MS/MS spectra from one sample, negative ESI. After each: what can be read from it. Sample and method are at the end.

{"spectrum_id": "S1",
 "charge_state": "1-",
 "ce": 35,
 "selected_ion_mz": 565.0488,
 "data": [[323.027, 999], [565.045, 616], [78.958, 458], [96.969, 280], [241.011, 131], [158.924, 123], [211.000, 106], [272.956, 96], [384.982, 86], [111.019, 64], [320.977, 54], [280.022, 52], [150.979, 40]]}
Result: Likely formula C15H24N2O17P2 ([M-H]-, ion C15H23N2O17P2-). Likely class: Pyrimidine nucleotides. Eluted at 777 s.
Assigned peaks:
- 78.958 O3P-
- 96.969 H2O4P-
- 111.019 C4H3N2O2-
- 150.979 C3H4O5P-
- 211.000 C5H8O7P-
- 241.011 C6H10O8P-
- 280.022 C8H11NO8P-
- 320.977 C6H11O11P2-
- 323.027 C9H12N2O9P-
- 384.982 C9H11N2O11P2-
- 565.045 precursor
Structure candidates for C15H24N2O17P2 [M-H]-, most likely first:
- Uridine diphosphate glucose, O=c1nc(O)ccn1C1OC(COP(=O)(O)OP(=O)(O)OC2OC(CO)C(O)C(O)C2O)C(O)C1O: 0.30
- none of these: 0.70

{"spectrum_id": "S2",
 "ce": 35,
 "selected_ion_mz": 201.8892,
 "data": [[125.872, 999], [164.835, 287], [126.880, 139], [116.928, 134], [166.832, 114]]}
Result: Reads as inorganic or metal-containing ion. Eluted at 777 s.

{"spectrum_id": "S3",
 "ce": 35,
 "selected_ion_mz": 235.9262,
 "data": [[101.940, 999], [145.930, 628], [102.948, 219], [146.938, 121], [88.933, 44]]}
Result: Reads as inorganic or metal-containing ion. Eluted at 779 s.

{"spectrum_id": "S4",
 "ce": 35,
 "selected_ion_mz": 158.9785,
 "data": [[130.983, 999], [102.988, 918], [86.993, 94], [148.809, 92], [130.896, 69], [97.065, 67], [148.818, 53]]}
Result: Reads as magnesium adduct ion (MgC3H3O6-). Eluted at 776 s.

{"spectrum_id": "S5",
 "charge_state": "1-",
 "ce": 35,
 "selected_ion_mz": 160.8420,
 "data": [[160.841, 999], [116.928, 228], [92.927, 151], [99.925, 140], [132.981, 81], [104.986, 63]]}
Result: Reads as inorganic or metal-containing ion. Eluted at 777 s.

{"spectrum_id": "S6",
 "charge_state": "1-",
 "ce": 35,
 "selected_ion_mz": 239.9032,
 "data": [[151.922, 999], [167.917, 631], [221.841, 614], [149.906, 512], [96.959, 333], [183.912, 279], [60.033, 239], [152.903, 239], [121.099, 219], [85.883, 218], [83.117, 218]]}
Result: Reads as inorganic or metal-containing ion. Eluted at 777 s.

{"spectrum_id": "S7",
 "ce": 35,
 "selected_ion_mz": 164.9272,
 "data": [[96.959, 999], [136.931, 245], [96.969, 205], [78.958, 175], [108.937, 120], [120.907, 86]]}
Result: Reads as inorganic or metal-containing ion. The spectrum may be mixed. Eluted at 776 s.

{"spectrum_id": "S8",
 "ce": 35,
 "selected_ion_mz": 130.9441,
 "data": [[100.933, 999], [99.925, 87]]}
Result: Reads as inorganic or metal-containing ion. Eluted at 778 s.

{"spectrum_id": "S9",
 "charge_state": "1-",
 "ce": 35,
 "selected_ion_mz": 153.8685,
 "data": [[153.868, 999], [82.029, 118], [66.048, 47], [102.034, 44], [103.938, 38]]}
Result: Reads as inorganic or metal-containing ion. A better scan would help confirm this. Eluted at 776 s.

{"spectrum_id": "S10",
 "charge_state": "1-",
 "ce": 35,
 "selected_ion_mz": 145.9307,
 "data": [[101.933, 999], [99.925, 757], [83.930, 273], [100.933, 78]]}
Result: Reads as inorganic or metal-containing ion. Eluted at 775 s.

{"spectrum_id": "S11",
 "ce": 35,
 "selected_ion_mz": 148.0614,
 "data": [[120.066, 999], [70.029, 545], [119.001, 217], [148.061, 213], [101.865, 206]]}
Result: Ion formula probably C5H10NO4-. Eluted at 776 s.
Assigned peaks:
- 70.029 C3H4NO- (loss of C2H6O3)
- 120.066 C4H10NO3- (loss of CO)
- 148.061 precursor

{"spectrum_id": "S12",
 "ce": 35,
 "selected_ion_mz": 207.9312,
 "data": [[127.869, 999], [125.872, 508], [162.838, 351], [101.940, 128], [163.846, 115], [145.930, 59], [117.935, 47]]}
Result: Reads as inorganic or metal-containing ion. The spectrum may be mixed. Eluted at 779 s.

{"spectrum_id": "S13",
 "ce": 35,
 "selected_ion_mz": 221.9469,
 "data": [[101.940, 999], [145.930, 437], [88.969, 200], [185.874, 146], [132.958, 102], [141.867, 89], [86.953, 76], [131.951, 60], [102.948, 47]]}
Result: Reads as inorganic or metal-containing ion. Eluted at 775 s.

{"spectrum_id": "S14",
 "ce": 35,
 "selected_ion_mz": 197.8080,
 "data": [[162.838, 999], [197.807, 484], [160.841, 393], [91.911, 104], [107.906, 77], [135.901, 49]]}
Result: Reads as inorganic or metal-containing ion. Eluted at 778 s.

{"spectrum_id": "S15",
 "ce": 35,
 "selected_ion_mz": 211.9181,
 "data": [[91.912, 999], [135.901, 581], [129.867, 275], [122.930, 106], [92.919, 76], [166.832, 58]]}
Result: Reads as inorganic or metal-containing ion. Eluted at 778 s.

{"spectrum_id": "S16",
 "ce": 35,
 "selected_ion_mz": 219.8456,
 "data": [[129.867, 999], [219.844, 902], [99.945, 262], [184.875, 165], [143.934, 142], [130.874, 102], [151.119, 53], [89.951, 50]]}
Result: Reads as inorganic or metal-containing ion. Eluted at 777 s.

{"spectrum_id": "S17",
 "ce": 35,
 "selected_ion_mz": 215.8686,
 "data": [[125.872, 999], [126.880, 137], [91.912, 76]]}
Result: Reads as inorganic or metal-containing ion. Eluted at 779 s.

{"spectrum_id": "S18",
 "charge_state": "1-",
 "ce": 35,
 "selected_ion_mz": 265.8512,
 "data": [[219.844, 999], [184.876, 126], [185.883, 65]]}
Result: Reads as inorganic or metal-containing ion. Eluted at 776 s.

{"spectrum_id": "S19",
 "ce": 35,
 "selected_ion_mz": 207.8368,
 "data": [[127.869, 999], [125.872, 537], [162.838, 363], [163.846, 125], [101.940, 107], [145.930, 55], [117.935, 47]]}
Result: Reads as inorganic or metal-containing ion. Eluted at 775 s.

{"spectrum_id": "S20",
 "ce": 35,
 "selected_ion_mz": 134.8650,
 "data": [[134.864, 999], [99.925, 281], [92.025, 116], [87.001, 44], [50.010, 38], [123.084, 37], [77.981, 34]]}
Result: Reads as inorganic or metal-containing ion. A better scan would help confirm this. The spectrum may be mixed. Eluted at 778 s.

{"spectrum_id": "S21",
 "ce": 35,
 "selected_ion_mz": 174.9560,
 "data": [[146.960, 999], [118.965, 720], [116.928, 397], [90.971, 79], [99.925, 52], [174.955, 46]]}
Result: Reads as calcium adduct ion (CaC3H3O6-). Eluted at 775 s.

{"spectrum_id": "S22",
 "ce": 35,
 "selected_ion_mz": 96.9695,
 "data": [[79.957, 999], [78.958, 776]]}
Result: Ion formula H2O4P-; adduct and structure open. Possibly formed in the source. The spectrum may be mixed. Eluted at 777 s.

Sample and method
Organism: Homo sapiens
Instrument: Thermo Fusion Tribrid Orbitrap
Run details: clinical group: ulcerative colitis; treatment: before FMT-AID; material: colon biopsy; chromatography: Reversed phase; ACQUITY UPLC CSH C18 (100 x 1 mm, 1.7 um); factor: Pre-FMT
Data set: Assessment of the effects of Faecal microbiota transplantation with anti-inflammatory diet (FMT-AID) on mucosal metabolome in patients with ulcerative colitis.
